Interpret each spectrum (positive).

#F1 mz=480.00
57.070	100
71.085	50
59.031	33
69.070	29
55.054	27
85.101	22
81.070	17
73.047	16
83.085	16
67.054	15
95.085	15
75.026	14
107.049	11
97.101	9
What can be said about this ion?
Small ions: 97.101 C7H13+, 85.101 C6H13+, 81.070 C6H9+, 71.085 C5H11+, 69.070 C5H9+, 67.054 C5H7+, 57.070 C4H9+. No confident formula. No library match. Eluted at 16.9 min.

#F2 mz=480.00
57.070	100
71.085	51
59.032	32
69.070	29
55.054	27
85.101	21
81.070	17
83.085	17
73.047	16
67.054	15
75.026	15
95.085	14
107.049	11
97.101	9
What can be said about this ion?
Likely inorganic or metal-containing ion. This scan alone may not settle the call. Confidence 0.78. Eluted at 16.9 min.

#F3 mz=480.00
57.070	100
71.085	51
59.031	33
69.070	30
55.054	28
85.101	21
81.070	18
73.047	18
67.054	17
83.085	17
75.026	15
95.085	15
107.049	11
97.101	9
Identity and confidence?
Likely inorganic or metal-containing ion. This scan alone may not settle the call. Confidence 0.78. Eluted at 17.0 min.

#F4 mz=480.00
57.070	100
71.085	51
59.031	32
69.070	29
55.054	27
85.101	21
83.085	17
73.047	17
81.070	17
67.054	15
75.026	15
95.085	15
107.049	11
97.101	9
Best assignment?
Likely inorganic or metal-containing ion. This scan alone may not settle the call. Confidence 0.78. Eluted at 17.0 min.

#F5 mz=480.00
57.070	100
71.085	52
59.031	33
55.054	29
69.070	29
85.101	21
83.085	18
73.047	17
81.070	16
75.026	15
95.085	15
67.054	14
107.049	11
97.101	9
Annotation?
Likely inorganic or metal-containing ion. This scan alone may not settle the call. Confidence 0.78. Eluted at 17.0 min.

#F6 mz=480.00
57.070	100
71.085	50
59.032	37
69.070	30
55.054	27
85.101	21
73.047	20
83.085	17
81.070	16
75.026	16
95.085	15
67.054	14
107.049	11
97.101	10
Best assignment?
Likely inorganic or metal-containing ion. This scan alone may not settle the call. Confidence 0.78. Eluted at 17.0 min.

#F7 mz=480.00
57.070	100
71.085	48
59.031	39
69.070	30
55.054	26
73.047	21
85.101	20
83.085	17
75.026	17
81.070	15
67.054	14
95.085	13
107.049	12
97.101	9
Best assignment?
Likely inorganic or metal-containing ion. This scan alone may not settle the call. Confidence 0.78. Eluted at 17.0 min.

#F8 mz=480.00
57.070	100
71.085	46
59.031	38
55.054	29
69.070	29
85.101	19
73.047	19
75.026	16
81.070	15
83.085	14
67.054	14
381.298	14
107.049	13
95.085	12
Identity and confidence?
Likely inorganic or metal-containing ion. This scan alone may not settle the call. Confidence 0.78. Eluted at 17.0 min.

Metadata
Source given for the study: Water
Preparation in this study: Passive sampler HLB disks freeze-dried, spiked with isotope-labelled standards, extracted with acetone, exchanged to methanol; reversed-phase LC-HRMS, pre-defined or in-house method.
Method: in-house method, reversed-phase LC-HRMS
Material: drinking water passive sampler extract
